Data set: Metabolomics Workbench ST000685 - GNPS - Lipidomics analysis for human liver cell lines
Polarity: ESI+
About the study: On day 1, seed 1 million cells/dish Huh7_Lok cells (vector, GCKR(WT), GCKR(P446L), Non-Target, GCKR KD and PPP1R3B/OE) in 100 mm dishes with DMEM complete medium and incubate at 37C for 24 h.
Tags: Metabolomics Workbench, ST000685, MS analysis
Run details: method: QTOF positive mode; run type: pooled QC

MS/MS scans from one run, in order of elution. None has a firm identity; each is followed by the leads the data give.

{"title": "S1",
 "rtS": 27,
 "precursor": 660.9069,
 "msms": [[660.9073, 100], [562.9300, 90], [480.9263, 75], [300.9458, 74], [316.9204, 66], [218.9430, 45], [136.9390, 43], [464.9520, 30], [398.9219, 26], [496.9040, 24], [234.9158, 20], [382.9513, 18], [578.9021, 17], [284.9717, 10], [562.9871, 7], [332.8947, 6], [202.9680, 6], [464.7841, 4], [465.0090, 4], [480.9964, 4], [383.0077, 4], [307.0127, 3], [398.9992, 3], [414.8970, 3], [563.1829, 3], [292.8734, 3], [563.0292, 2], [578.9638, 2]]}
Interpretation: Likely inorganic or metal-containing ion.

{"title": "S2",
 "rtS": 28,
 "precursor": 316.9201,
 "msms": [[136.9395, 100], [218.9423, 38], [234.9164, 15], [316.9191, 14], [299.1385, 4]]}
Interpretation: Probably not a sample metabolite as such: salt cluster ion, C4H9O8PNaK2+.

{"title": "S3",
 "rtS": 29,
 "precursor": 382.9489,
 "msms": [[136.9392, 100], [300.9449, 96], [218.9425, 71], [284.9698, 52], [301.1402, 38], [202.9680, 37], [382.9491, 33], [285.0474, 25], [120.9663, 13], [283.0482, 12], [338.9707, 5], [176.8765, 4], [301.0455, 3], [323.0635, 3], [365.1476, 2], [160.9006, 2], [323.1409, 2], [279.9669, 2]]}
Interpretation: Likely inorganic or metal-containing ion.

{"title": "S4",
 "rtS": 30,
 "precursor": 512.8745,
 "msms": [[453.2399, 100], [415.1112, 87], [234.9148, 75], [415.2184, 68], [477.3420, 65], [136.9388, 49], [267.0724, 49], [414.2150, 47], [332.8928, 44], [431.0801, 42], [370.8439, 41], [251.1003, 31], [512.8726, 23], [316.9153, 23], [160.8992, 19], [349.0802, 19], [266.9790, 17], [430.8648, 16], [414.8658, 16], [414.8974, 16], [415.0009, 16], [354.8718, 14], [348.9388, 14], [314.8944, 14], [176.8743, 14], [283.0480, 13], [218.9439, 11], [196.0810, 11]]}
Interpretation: Likely inorganic or metal-containing ion. A better scan would help confirm this.

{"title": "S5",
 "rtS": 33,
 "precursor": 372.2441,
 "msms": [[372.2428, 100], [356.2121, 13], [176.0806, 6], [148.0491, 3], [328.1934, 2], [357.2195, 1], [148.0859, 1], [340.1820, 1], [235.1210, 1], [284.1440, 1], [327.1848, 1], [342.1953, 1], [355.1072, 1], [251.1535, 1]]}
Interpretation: [M]+ of C25H30N3, probably Gentian violet cation, CN(C)c1ccc(C(=C2C=CC(=[N+](C)C)C=C2)c2ccc(N(C)C)cc2)cc1.
Annotated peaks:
148.0859 C8H10N3+
235.1210 C16H15N2+
251.1535 C17H19N2+
284.1440 C21H18N+ loss of C4H12N2
327.1848 C23H23N2+ loss of C2H7N
328.1934 C23H24N2+•
342.1953 C23H24N3+ loss of C2H6
356.2121 C24H26N3+ loss of CH4
372.2428 C25H30N3+ precursor
Candidates, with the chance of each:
73% Gentian violet cation, CN(C)c1ccc(C(=C2C=CC(=[N+](C)C)C=C2)c2ccc(N(C)C)cc2)cc1 as [M]+
6% methylrosaniline, CN(C)c1ccc(C(O)(c2ccc(N(C)C)cc2)c2ccc(N(C)C)cc2)cc1 as [M+H-H2O]+
21% not listed

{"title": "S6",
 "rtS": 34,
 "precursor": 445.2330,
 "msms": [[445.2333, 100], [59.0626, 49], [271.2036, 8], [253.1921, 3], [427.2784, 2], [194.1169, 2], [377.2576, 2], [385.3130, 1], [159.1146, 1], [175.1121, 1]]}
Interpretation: Ion formula C24H33N2O6+; adduct and structure open. Another ion of the same compound would help confirm this.

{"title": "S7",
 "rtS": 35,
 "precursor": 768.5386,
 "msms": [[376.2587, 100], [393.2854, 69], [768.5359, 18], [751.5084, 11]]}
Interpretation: [2M+NH4]+ of C21H33N3O3; best candidate, uncertain: CC(C)(C)C(=O)Nc1cc(NC(=O)C(C)(C)C)cc(NC(=O)C(C)(C)C)c1. Another ion of the same compound would help confirm this.
Annotated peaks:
376.2587 C21H34N3O3+
393.2854 C21H37N4O3+
751.5084 C42H67N6O6+ loss of NH3
768.5359 C42H70N7O6+ precursor

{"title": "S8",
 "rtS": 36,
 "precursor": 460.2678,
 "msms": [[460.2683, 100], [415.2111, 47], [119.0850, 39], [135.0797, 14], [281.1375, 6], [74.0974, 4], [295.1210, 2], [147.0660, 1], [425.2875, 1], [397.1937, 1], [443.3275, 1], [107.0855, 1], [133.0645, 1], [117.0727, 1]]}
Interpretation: Tentative composition C26H38NO6+.
Annotated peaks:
119.0850 C9H11+
135.0797 C9H11O+
281.1375 C15H21O5+
415.2111 C24H31O6+ loss of C2H7N
460.2683 C26H38NO6+ precursor

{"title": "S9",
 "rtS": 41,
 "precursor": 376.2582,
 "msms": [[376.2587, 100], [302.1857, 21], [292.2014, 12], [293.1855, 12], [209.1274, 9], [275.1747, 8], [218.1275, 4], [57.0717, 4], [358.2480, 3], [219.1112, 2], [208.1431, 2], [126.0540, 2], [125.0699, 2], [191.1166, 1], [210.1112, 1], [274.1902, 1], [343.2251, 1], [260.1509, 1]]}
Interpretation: [M+H]+ of C21H33N3O3; best candidate, uncertain: CC(C)(C)C(=O)Nc1cc(NC(=O)C(C)(C)C)cc(NC(=O)C(C)(C)C)c1. Likely class: Benzene and substituted derivatives.
Annotated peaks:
125.0699 C6H9N2O+
126.0540 C6H8NO2+
191.1166 C11H15N2O+
208.1431 C11H18N3O+
209.1274 C11H17N2O2+
210.1112 C11H16NO3+
218.1275 C12H16N3O+
219.1112 C12H15N2O2+
275.1747 C16H23N2O2+
292.2014 C16H26N3O2+ loss of C5H8O
293.1855 C16H25N2O3+ loss of C5H9N
302.1857 C17H24N3O2+ loss of C4H10O
358.2480 C21H32N3O2+ loss of H2O
376.2587 C21H34N3O3+ precursor
Candidates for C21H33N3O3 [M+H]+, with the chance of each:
70% CC(C)(C)C(=O)Nc1cc(NC(=O)C(C)(C)C)cc(NC(=O)C(C)(C)C)c1
30% not listed

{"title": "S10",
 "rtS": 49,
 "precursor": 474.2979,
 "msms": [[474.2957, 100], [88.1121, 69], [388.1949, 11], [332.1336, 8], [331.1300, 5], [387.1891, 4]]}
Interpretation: Tentative composition C24H45NO6P+. Another ion of the same compound would help confirm this.
Annotated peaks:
88.1121 C5H14N+
331.1300 C15H24O6P+
474.2957 C24H45NO6P+ precursor

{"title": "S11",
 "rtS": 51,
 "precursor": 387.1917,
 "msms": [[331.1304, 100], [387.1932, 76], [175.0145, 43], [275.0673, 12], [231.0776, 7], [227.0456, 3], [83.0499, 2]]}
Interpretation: Tentative composition C21H27N2O5+. A better scan would help confirm this.

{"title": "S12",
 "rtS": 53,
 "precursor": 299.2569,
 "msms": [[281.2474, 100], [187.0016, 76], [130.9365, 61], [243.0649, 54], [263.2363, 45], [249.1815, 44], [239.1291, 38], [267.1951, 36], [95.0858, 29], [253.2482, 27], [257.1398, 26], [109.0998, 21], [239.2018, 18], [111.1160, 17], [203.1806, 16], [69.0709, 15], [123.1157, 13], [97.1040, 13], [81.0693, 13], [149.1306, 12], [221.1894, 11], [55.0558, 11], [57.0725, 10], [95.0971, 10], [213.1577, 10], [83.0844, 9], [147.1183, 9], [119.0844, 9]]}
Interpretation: Precursor loses 2 H2O to 263.2363. Fragments with one fitting formula: 111.1160 C8H15+, 95.0858 C7H11+, 83.0844 C6H11+, 81.0693 C6H9+.

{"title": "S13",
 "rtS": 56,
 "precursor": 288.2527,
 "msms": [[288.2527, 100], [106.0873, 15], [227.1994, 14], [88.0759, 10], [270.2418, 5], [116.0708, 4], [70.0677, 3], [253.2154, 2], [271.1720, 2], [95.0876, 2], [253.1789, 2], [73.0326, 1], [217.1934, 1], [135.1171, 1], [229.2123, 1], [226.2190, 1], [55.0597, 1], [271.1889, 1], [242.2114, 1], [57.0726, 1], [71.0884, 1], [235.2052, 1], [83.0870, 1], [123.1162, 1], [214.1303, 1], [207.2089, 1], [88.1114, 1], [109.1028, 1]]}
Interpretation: Ion formula C16H34NO3+; adduct and structure open. A better scan would help confirm this.
Annotated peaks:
88.0759 C4H10NO+
88.1114 C5H14N+
116.0708 C5H10NO2+
123.1162 C9H15+
135.1171 C10H15+
217.1934 C16H25+ loss of H9NO3
227.1994 C14H27O2+ loss of C2H7NO
235.2052 C16H27O+ loss of 2 H2O + NH3
242.2114 C14H28NO2+ loss of C2H6O
253.2154 C16H29O2+ loss of H2O + NH3
270.2418 C16H32NO2+ loss of H2O
288.2527 C16H34NO3+ precursor

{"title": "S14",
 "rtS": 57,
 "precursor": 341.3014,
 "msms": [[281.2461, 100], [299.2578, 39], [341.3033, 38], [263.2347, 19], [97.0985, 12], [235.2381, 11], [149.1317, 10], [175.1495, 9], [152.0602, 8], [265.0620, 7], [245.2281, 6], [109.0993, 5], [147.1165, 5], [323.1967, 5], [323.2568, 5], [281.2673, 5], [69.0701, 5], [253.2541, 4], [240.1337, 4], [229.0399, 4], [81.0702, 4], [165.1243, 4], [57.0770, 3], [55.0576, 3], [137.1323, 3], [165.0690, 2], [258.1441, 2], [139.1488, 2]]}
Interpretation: No confident match or formula.

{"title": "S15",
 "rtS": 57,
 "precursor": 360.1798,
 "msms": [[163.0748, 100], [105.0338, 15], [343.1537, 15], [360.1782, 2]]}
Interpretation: [M+NH4]+ of C20H22O5; a weak lead is Di(propylene glycol) dibenzoate, CC(COCC(C)OC(=O)c1ccccc1)OC(=O)c1ccccc1 or something close to it.
Annotated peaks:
105.0338 C7H5O+
163.0748 C10H11O2+
343.1537 C20H23O5+ loss of NH3
360.1782 C20H26NO5+ precursor
Candidates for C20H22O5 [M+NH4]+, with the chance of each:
29% Di(propylene glycol) dibenzoate, CC(COCC(C)OC(=O)c1ccccc1)OC(=O)c1ccccc1
10% 2-(2-benzoyloxypropoxy)propyl benzoate, CC(COC(=O)c1ccccc1)OCC(C)OC(=O)c1ccccc1
8% 2-(1-benzoyloxypropan-2-yloxy)propyl benzoate, CC(COC(=O)c1ccccc1)OC(C)COC(=O)c1ccccc1
7% 3-(3-benzoyloxypropoxy)propyl benzoate, O=C(OCCCOCCCOC(=O)c1ccccc1)c1ccccc1
46% not listed

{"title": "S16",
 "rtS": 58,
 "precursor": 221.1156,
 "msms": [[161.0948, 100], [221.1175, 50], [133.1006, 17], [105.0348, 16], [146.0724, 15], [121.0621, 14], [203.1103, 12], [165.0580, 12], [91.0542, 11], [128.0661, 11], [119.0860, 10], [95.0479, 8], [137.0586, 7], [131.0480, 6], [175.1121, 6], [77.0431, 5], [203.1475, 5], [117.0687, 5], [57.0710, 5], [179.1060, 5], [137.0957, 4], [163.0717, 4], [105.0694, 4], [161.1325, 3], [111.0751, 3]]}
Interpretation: Likely formula C13H16O3 ([M+H]+, ion C13H17O3+).
Annotated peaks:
91.0542 C7H7+
95.0479 C6H7O+
117.0687 C9H9+
119.0860 C9H11+
131.0480 C9H7O+ loss of C4H10O2
133.1006 C10H13+ loss of C3H4O3
137.0586 C8H9O2+ loss of C5H8O
137.0957 C9H13O+ loss of C4H4O2
146.0724 C10H10O+•
161.0948 C11H13O+ loss of C2H4O2
175.1121 C12H15O+ loss of CH2O2
179.1060 C11H15O2+ loss of C2H2O
221.1175 C13H17O3+ precursor

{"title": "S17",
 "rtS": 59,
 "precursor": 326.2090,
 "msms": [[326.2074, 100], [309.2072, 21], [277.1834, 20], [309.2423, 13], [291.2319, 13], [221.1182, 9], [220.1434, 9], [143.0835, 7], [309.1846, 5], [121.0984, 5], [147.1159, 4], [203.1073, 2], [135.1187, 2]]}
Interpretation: Tentative composition C16H33KNO3+. Another ion of the same compound would help confirm this.

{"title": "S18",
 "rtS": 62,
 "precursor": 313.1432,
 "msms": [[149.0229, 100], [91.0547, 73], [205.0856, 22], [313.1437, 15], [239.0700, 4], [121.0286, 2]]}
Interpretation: [M+H]+ of C19H20O4; probably Benzyl butyl phthalate, CCCCOC(=O)c1ccccc1C(=O)OCc1ccccc1 or a near isomer. Likely class: Benzene and substituted derivatives.
Annotated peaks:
91.0547 C7H7+
149.0229 C8H5O3+
205.0856 C12H13O3+
313.1437 C19H21O4+ precursor
Candidates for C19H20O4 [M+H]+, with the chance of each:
45% Benzyl butyl phthalate, CCCCOC(=O)c1ccccc1C(=O)OCc1ccccc1
55% not listed

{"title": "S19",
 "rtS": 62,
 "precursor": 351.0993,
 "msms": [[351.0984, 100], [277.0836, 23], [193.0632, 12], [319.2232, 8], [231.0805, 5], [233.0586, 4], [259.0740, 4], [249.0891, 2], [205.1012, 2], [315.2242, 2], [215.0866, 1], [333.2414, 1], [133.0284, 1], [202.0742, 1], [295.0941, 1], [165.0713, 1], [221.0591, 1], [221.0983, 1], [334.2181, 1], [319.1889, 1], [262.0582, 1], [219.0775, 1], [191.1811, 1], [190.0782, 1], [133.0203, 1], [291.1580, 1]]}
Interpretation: Ion formula C19H20KO4+; adduct and structure open. Another ion of the same compound would help confirm this.
